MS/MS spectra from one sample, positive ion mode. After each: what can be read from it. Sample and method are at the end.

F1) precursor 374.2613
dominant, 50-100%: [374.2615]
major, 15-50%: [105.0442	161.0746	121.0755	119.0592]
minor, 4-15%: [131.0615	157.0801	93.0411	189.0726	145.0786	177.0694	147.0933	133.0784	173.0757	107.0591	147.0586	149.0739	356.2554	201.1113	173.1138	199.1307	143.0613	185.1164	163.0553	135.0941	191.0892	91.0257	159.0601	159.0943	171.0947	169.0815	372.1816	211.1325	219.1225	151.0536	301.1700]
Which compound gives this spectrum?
Fragments with one fitting formula: 105.0442 C6H5N2+. Retention 2.3 min.

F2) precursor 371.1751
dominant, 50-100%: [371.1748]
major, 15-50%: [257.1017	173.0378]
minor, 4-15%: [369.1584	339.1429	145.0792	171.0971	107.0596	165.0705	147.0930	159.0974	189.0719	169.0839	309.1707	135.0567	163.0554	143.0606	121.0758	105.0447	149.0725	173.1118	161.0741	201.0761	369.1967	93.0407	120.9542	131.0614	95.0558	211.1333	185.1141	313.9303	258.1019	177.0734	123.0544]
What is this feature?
Fragments with one fitting formula: 143.0606 C9H7N2+, 105.0447 C6H5N2+. Retention 2.4 min.

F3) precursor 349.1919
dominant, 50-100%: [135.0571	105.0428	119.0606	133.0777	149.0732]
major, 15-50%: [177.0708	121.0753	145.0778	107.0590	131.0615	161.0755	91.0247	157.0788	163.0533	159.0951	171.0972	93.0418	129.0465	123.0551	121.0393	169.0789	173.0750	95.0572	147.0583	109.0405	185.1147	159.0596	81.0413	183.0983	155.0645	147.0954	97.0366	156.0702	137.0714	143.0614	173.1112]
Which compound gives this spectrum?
Fragments with one fitting formula: 137.0714 C7H9N2O+, 123.0551 C6H7N2O+, 119.0606 C7H7N2+. Retention 2.4 min.

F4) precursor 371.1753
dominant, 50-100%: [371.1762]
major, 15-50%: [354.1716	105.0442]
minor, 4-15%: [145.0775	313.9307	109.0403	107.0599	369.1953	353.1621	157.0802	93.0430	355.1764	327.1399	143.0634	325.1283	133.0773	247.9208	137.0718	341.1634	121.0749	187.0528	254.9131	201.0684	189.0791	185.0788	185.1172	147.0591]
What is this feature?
Neutral losses: CH2O to 341.1634. Fragments with one fitting formula: 107.0599 C6H7N2+, 105.0442 C6H5N2+. Retention 2.3 min.

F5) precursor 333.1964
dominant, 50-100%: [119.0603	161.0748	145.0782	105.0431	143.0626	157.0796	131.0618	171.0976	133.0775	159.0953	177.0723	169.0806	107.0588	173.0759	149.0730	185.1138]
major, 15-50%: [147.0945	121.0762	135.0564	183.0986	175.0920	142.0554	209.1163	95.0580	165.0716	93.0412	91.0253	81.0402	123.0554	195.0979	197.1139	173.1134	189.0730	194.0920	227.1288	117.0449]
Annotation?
Fragments with one fitting formula: 123.0554 C6H7N2O+, 119.0603 C7H7N2+, 117.0449 C7H5N2+. Retention 2.4 min.

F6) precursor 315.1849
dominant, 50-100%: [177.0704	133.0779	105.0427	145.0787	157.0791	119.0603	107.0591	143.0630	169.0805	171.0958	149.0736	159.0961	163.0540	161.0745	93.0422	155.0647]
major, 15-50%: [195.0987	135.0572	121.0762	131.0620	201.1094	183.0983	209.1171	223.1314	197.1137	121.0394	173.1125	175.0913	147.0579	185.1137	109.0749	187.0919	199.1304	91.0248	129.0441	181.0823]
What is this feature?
Fragments with one fitting formula: 119.0603 C7H7N2+. Retention 2.4 min.

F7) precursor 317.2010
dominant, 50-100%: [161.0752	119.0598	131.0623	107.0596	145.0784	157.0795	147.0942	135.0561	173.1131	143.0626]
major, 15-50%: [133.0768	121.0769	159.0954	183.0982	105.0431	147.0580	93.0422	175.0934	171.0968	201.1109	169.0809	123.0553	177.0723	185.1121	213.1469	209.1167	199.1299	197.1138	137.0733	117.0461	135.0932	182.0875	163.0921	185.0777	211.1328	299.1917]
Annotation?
Fragments with one fitting formula: 119.0598 C7H7N2+. Retention 2.3 min.

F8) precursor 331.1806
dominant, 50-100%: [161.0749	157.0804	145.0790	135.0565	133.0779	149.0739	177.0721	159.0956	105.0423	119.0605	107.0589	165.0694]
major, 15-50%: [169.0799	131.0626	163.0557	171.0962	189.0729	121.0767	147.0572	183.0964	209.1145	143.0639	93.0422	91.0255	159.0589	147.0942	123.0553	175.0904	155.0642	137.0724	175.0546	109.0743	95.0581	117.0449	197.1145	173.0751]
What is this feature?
Fragments with one fitting formula: 123.0553 C6H7N2O+, 119.0605 C7H7N2+, 117.0449 C7H5N2+. Retention 2.4 min.

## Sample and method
Source: Sarcophyton glaucum
Instrument: maXis
Study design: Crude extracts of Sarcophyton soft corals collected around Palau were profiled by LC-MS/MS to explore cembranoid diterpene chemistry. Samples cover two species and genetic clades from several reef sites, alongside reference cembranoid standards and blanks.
Run details: latitude and longitude as deposited: 7.08 N, 134.26 E; extract: dichloromethane-methanol (1:1); method: C18 reverse phase, ESI positive, maXis; setting: Turtle Cove; strain: S. glaucum clade D; material: soft coral crude extract
Study: Sarcophyton coral samples from Palau
